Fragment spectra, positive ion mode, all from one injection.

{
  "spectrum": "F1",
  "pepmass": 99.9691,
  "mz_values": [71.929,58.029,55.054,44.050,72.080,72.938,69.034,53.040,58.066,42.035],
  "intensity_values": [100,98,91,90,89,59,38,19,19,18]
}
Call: No formula scored well. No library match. Retention time: 19.0 min.

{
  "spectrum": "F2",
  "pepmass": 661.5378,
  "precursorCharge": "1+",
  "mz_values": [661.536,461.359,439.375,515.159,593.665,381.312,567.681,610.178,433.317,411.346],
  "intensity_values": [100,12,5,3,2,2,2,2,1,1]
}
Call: C39H74NaO6+; most likely C39H74O6 as [M+Na]+. No structure assigned. Class: Glycerolipids. Estimated probability 0.81. Retention time: 19.0 min.
Fragment ions: 411.346 C25H47O4+; 461.359 C27H50NaO4+; 661.536 precursor

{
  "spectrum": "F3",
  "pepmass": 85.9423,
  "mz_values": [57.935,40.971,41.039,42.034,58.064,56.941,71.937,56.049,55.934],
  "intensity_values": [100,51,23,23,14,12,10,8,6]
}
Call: No formula scored well. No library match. Retention time: 19.0 min.

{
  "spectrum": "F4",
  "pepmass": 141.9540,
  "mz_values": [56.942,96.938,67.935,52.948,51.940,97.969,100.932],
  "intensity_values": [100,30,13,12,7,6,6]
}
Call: Reads as inorganic or metal-containing ion. Estimated probability 0.80. Retention time: 19.1 min.

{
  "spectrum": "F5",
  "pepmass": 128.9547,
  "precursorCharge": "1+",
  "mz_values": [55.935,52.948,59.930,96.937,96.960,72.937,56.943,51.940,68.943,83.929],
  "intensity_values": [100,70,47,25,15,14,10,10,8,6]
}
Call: Reads as inorganic or metal-containing ion. Estimated probability 0.80. Retention time: 19.1 min.

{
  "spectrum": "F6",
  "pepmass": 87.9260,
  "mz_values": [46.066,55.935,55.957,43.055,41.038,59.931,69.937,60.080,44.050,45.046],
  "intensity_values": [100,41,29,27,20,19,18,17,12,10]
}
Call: Losses from the precursor: CO to 59.931. No formula scored well. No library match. Retention time: 19.2 min.

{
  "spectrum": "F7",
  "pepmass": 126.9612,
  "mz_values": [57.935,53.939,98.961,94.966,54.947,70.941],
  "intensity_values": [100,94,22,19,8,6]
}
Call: Reads as inorganic or metal-containing ion. Estimated probability 0.80. Retention time: 19.5 min.

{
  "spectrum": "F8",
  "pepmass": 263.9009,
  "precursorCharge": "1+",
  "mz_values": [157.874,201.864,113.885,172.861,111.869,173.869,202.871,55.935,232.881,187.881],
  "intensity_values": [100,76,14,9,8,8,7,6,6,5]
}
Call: Reads as inorganic or metal-containing ion. Estimated probability 0.80. Retention time: 19.6 min.

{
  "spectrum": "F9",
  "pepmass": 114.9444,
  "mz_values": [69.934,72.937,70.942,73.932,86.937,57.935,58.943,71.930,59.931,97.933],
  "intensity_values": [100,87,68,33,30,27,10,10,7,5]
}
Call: Reads as inorganic or metal-containing ion. Estimated probability 0.80. Retention time: 20.0 min.

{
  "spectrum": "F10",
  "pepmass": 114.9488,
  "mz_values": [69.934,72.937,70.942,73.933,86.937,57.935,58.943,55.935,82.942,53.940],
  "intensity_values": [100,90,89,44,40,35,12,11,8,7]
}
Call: Reads as inorganic or metal-containing ion. Estimated probability 0.80. Retention time: 20.1 min.

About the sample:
Organism: Homo sapiens
Mass spectrometer: 6545 Q-TOF LC/MS
Project: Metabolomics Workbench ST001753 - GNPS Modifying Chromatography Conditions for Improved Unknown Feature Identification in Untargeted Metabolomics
